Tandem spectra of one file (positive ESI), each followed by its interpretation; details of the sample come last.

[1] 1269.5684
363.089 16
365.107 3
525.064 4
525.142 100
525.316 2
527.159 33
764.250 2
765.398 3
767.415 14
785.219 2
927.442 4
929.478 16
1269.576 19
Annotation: Tentative composition C56H94NaO30+. Another ion of the same compound would help confirm this. Some main peaks are unassigned, so the spectrum may be mixed. Eluted at 4.3 min.

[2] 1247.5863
95.086 3
97.029 12 = C5H5O2+
109.029 4 = C6H5O2+
111.044 27 = C6H7O2+
127.039 22 = C6H7O3+
129.055 100 = C6H9O3+
145.050 36 = C6H9O4+
147.065 42 = C6H11O4+
163.060 11 = C6H11O5+
186.063 3
239.091 13 = C12H15O5+
255.086 12 = C12H15O6+
273.097 4 = C12H17O7+
275.112 4 = C12H19O7+
293.122 10
309.115 11
498.058 4
1064.033 4
Annotation: Tentatively C=CC(C)(CCC=C(C)CCC=C(C)CCC=C(C)COC1OC(COC2OC(C)C(O)C(O)C2O)C(OC2OC(C)C(OC3OC(CO)C(O)C(O)C3O)C(O)C2O)C(O)C1O)OC1OC(CO)C(O)C(O)C1OC1OC(CO)C(O)C(O)C1O or a related isomer (C56H94O30, [M+H]+). Confidence 0.50. Eluted at 4.3 min.

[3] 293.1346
69.034 3 = C4H5O+
71.049 6 = C4H7O+
83.049 10 = C5H7O+
85.028 31 = C4H5O2+
95.049 3 = C6H7O+
95.085 4 = C7H11+
109.101 3 = C8H13+
111.044 10 = C6H7O2+
129.054 19 = C6H9O3+
151.112 9 = C10H15O+
153.127 5 = C10H17O+
154.132 3
229.075 20
247.085 10
251.161 3
275.125 66 = C14H20NaO4+
275.199 4
293.136 100 = precursor
Annotation: Tentative composition C14H22NaO5+. Confidence 0.55. Eluted at 4.3 min.

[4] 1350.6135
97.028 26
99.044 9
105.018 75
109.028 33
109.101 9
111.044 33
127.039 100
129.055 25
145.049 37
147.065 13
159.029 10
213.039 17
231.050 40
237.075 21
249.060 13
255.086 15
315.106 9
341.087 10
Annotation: Fragments with one fitting formula: 159.029 C6H7O5+, 147.065 C6H11O4+, 145.049 C6H9O4+, 129.055 C6H9O3+, 127.039 C6H7O3+, 111.044 C6H7O2+, 109.101 C8H13+, 109.028 C6H5O2+, 105.018 C3H5O4+, 99.044 C5H7O2+, 97.028 C5H5O2+. No confident formula. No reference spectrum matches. Eluted at 4.3 min.

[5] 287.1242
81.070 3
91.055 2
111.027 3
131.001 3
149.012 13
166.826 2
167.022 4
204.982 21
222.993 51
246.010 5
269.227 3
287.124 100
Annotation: Tentative composition C15H20NaO4+. Another ion of the same compound would help confirm this. Eluted at 4.4 min.

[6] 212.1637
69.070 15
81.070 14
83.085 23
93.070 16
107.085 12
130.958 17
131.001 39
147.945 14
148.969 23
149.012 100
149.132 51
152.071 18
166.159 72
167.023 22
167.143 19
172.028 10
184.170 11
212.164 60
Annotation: Composition C12H22NO2+; not identified further. Eluted at 4.5 min.

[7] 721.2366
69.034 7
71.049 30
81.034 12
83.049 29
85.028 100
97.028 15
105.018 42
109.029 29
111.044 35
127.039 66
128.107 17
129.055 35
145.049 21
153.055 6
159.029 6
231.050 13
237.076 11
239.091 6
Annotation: Fragments with one fitting formula: 159.029 C6H7O5+, 153.055 C8H9O3+, 145.049 C6H9O4+, 129.055 C6H9O3+, 128.107 C7H14NO+, 127.039 C6H7O3+, 111.044 C6H7O2+, 109.029 C6H5O2+, 105.018 C3H5O4+, 97.028 C5H5O2+, 85.028 C4H5O2+, 83.049 C5H7O+, 81.034 C5H5O+, 71.049 C4H7O+, 69.034 C4H5O+. Candidate ion formulas, none certain: C40H37N2O11+ 0.27. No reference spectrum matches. Eluted at 4.6 min.

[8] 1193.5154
245.050 10 = C6H13O10+
263.062 9
347.093 12
351.916 5
389.102 10 = C23H17O6+
405.100 27 = C14H22NaO12+
407.115 58 = C14H24NaO12+
449.092 8
451.106 66 = C15H24NaO14+
619.343 7
621.359 11
625.281 6
644.289 6
646.574 6
765.404 100
767.415 70
783.412 28 = C38H64NaO15+
1081.316 6
Annotation: Tentative composition C53H86NaO28+. Another ion of the same compound would help confirm this. Confidence 0.64. Eluted at 4.6 min.

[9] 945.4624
73.047 3
111.044 3
134.144 3
149.914 3
203.053 4 = C6H12NaO6+
213.883 3
287.113 3
328.841 4
493.152 15 = C18H30NaO14+
621.358 18
765.401 38 = C38H62NaO14+
767.419 100
861.086 4
945.473 22 = precursor
Annotation: Likely formula C44H74O20 ([M+Na]+, ion C44H74NaO20+). Confidence 0.83. Eluted at 4.7 min.

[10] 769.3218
245.049 14
263.060 6 = C6H15O11+
289.052 5 = C9H14NaO9+
305.072 10 = C8H17O12+
341.208 2
347.095 25 = C12H20NaO10+
359.219 10 = C20H32NaO4+
363.089 2
365.104 6 = C12H22NaO11+
389.104 20
405.100 39 = C14H22NaO12+
407.115 100 = C14H24NaO12+
415.085 2
433.095 10 = C15H22NaO13+
449.091 15
451.105 60 = C15H24NaO14+
Annotation: Likely formula C35H54O17 ([M+Na]+, ion C35H54NaO17+). Confidence 0.80. Eluted at 4.7 min.

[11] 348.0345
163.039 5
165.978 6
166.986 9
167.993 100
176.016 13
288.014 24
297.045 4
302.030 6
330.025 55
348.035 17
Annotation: Mass differences fit H2O to 330.025, C2H4O2 to 288.014. Candidate ion formulas, none certain: C16H14NO4S2+ 0.86. The first would be C16H13NO4S2 as [M+H]+. If C16H14NO4S2+: peaks explained: 330.025 C16H12NO3S2+, 302.030 C15H12NO2S2+, 288.014 C14H10NO2S2+, 176.016 C9H6NOS+, 167.993 C7H6NS2+, 165.978 C7H4NS2+, 163.039 C9H7O3+. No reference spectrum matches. Eluted at 4.8 min.

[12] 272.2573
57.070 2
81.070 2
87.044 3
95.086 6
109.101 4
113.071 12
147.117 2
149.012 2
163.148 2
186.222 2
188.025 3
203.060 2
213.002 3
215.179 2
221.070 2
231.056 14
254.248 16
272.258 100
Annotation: Composition C16H34NO2+; not identified further. Eluted at 4.9 min.

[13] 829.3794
161.055 3
219.104 2
245.051 13 = C6H13O10+
246.921 3
263.062 14 = C6H15O11+
305.074 13
317.070 4 = C9H17O12+
363.090 5 = C12H20NaO11+
365.107 4
493.102 3
509.143 4
519.233 3
525.143 64
527.158 100 = C18H32NaO16+
Annotation: Tentative composition C38H62NaO18+. Confidence 0.55. Eluted at 4.9 min.

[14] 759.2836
57.023 3
69.094 5
211.065 4
297.123 100 = C17H17N2O3+
455.143 7 = C23H23N2O8+
473.155 31 = C23H25N2O9+
523.231 6
555.062 6
583.250 23
Annotation: Tentative composition C39H43N4O12+. Confidence 0.78. Eluted at 4.9 min.

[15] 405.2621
93.070 7 = C7H9+
109.101 6 = C8H13+
159.117 12 = C12H15+
195.117 12 = C15H15+
243.138 7 = C16H19O2+
305.227 54 = C23H29+
323.237 63 = C23H31O+
333.220 26 = C24H29O+
335.723 6
351.232 100 = C24H31O2+
369.240 54
Annotation: Tentatively 3a-7,12-diketo-cholanic-acid, CC(CCC(=O)O)C1CCC2C3C(=O)CC4CC(O)CCC4(C)C3CC(=O)C12C or a related isomer (C24H36O5, [M+H]+). Confidence 0.70. Eluted at 5.0 min.
Ranked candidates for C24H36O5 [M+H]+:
3a-7,12-diketo-cholanic-acid, CC(CCC(=O)O)C1CCC2C3C(=O)CC4CC(O)CCC4(C)C3CC(=O)C12C 0.31
3alpha,11-Dihydroxy-12-oxo-5beta-chol-9(11)-en-24-oic Acid, CC(CCC(=O)O)C1CCC2C3CCC4CC(O)CCC4(C)C3=C(O)C(=O)C12C 0.07
none of these 0.62

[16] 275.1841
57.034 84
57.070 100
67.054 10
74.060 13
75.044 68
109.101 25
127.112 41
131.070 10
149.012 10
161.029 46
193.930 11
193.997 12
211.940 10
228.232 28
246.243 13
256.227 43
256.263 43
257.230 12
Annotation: Fragments with one fitting formula: 131.070 C6H11O3+, 127.112 C8H15O+, 109.101 C8H13+, 75.044 C3H7O2+, 74.060 C3H8NO+, 67.054 C5H7+, 57.070 C4H9+, 57.034 C3H5O+. No confident formula. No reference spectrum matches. Eluted at 5.0 min.

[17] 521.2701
52.972 5
96.125 5
173.171 6
203.053 28 = C6H12NaO6+
299.074 33 = C11H16NaO8+
503.266 7
521.272 100 = precursor
Annotation: Tentative composition C26H42NaO9+. Confidence 0.86. Eluted at 5.0 min.

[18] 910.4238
81.070 3
85.028 51 = C4H5O2+
87.008 16 = C3H3O3+
95.085 3
97.028 21 = C5H5O2+
99.044 7 = C5H7O2+
105.018 100 = C3H5O4+
107.086 4 = C8H11+
109.028 20 = C6H5O2+
121.101 7 = C9H13+
127.039 79 = C6H7O3+
145.049 40 = C6H9O4+
149.132 11 = C11H17+
159.029 8 = C6H7O5+
189.040 3
213.039 3
231.050 29 = C9H11O7+
249.060 9 = C9H13O8+
Annotation: Tentative composition C41H68NO21+. Confidence 0.70. Eluted at 5.0 min.

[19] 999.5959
71.049 8 = C4H7O+
85.028 12 = C4H5O2+
95.085 8 = C7H11+
99.044 9 = C5H7O2+
113.096 18 = C7H13O+
126.022 7 = C2H8NO3S+
162.022 21 = C5H8NO3S+
179.049 43
201.164 6 = C15H21+
208.065 6
215.178 6
261.112 7 = C15H17O4+
273.148 35 = C17H21O3+
321.258 6
339.267 29 = C24H35O+
464.282 100 = C26H42NO4S+
893.594 6
925.947 7
Annotation: Tentative composition C52H91N2O12S2+. Confidence 0.89. Eluted at 5.1 min.

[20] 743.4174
71.049 52 = C4H7O+
81.070 12 = C6H9+
83.049 15 = C5H7O+
85.028 100 = C4H5O2+
93.070 13 = C7H9+
95.085 16 = C7H11+
107.085 18 = C8H11+
109.101 26 = C8H13+
111.044 15 = C6H7O2+
119.085 14 = C9H11+
121.101 19 = C9H13+
129.055 36 = C6H9O3+
133.101 12 = C10H13+
135.117 12 = C10H15+
149.132 13 = C11H17+
159.116 15 = C12H15+
201.163 11 = C15H21+
215.179 12 = C16H23+
Annotation: Likely formula C38H62O14 ([M+H]+, ion C38H63O14+). Confidence 0.81. Eluted at 5.3 min.

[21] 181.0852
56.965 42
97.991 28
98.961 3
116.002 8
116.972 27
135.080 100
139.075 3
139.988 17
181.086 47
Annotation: Likely formula C10H12O3 ([M+H]+, ion C10H13O3+). Eluted at 5.4 min.

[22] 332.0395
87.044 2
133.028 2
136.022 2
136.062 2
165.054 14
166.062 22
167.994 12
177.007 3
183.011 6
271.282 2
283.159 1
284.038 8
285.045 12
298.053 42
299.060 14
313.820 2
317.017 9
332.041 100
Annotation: Mass differences fit H2S to 298.053, CH4S to 284.038. No confident formula. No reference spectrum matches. Eluted at 6.0 min.

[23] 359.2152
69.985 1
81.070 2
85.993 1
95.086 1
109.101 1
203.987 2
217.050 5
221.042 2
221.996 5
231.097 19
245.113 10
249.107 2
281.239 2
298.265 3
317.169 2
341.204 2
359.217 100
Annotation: Candidate ion formulas, none certain: C17H31N2O6+ 0.53. The first would be C17H30N2O6 as [M+H]+. If C17H31N2O6+: peaks explained: 317.169 C14H25N2O6+, 249.107 C9H17N2O6+, 245.113 C10H17N2O5+, 231.097 C9H15N2O5+, 109.101 C8H13+, 95.086 C7H11+, 81.070 C6H9+. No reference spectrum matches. Eluted at 6.6 min.

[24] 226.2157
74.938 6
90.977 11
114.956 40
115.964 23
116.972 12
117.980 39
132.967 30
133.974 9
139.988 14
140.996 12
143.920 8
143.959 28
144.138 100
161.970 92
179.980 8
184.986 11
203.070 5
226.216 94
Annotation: Likely formula C14H27NO ([M+H]+, ion C14H28NO+). Some main peaks are unassigned, so the spectrum may be mixed. Eluted at 6.8 min.

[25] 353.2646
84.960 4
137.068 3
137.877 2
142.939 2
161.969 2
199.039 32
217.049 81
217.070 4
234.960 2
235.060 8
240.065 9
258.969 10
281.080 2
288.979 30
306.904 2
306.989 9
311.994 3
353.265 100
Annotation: Composition C19H38NaO4+; not identified further. Another ion of the same compound would help confirm this. Some main peaks are unassigned, so the spectrum may be mixed. Eluted at 7.1 min.

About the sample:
Organism or sample type: Ursus arctos
Acquired on: Q Exactive
Study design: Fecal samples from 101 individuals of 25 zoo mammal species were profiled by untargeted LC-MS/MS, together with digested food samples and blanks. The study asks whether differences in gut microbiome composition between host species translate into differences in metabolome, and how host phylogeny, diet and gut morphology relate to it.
Extract: 50% methanol
Method: LC-MS/MS, Q Exactive, DDA
Material: feces
Study: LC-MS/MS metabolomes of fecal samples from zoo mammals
